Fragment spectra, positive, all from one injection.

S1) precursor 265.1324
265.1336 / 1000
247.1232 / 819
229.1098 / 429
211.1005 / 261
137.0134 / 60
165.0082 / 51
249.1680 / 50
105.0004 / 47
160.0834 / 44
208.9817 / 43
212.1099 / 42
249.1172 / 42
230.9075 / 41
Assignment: Ion formula probably C17H17N2O+. This scan alone may not settle the call. Retention time: 365 s.
Fragment ions: 265.1336: C17H17N2O+ precursor; 247.1232: C17H15N2+ (loss of H2O)

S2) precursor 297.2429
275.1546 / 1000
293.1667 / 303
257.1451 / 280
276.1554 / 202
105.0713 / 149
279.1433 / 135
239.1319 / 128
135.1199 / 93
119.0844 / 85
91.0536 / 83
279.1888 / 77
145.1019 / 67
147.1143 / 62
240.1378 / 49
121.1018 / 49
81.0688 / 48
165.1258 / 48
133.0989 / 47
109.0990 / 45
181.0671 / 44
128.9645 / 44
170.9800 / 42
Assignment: The ion is C18H33O3+. This scan alone may not settle the call. Some main peaks are unassigned, so the spectrum may be mixed. Retention time: 419 s.

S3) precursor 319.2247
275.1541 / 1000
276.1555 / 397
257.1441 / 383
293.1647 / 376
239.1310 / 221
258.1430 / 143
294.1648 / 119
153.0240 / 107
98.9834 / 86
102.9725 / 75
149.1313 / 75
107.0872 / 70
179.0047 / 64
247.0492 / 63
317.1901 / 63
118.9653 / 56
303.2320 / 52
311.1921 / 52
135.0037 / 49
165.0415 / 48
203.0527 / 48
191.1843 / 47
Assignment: The ion is C18H32NaO3+. Another ion of the same compound would help confirm this. Some main peaks are unassigned, so the spectrum may be mixed. Retention time: 420 s.

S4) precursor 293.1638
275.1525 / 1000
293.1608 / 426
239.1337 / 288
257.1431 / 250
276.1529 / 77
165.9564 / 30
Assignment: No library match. Tentative formulas, best first: C11H25N4O3S+ (score 0.46, explains 50%). Losses from the precursor: H2O to 275.1525, 2 H2O to 257.1431. Retention time: 422 s.

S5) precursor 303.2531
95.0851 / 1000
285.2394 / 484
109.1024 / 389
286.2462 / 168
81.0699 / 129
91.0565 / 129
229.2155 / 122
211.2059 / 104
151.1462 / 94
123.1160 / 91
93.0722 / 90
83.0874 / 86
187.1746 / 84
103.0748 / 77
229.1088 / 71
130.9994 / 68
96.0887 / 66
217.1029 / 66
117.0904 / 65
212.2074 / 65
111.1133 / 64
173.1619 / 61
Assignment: Tentatively the lipid MG 14:0 (C17H34O4, [M+H]+). This scan alone may not settle the call. Retention time: 429 s.
Fragment ions: 229.2155: C14H29O2+ (loss of C3H6O2); 211.2059: C14H27O+ (loss of C3H8O3); 123.1160: C9H15+; 117.0904: C6H13O2+; 103.0748: C5H11O2+; 95.0851: C7H11+; 81.0699: C6H9+

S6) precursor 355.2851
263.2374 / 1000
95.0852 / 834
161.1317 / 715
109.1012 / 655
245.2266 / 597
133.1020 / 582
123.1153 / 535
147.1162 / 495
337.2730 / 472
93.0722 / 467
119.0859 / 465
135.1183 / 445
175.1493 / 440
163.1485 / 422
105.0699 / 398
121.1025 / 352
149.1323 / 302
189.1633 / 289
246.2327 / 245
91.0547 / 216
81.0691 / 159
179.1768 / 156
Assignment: Likely formula C21H38O4 ([M+H]+, ion C21H39O4+). Retention time: 453 s.
Fragment ions: 337.2730: C21H37O3+ (loss of H2O); 263.2374: C18H31O+ (loss of C3H8O3); 245.2266: C18H29+; 189.1633: C14H21+; 163.1485: C12H19+; 161.1317: C12H17+; 149.1323: C11H17+; 147.1162: C11H15+; 133.1020: C10H13+; 119.0859: C9H11+; 109.1012: C8H13+; 105.0699: C8H9+; 95.0852: C7H11+; 91.0547: C7H7+; 81.0691: C6H9+

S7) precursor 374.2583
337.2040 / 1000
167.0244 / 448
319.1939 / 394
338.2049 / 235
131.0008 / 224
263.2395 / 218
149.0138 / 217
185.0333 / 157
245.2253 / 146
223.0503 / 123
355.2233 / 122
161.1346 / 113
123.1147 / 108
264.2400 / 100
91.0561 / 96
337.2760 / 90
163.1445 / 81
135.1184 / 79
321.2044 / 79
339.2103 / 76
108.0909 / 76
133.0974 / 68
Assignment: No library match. No formula scored well. Fragments with one fitting formula: 133.0974 C5H13N2O2+. Retention time: 455 s.

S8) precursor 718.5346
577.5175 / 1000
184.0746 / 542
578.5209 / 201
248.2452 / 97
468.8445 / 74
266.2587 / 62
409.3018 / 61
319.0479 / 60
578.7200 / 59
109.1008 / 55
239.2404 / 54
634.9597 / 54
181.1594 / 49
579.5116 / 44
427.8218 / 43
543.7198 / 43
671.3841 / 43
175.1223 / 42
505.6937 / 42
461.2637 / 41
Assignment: The ion is C39H77NO8P+. Likely class: Glycerophospholipids. This scan alone may not settle the call. Retention time: 509 s.
Fragment ions: 579.5116: C33H72O5P+; 577.5175: C37H69O4+; 181.1594: C12H21O+; 109.1008: C8H13+

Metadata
Organism or sample type: Homo sapiens
MS platform: maXis
Study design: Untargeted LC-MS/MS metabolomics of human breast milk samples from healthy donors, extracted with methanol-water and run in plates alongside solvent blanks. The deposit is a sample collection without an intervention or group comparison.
Run details: method: positive ESI, C18 RP-UPLC, maXis Impact, 10 uL injection; clinical group: healthy; material: breast milk; extract: methanol-water (4:1)
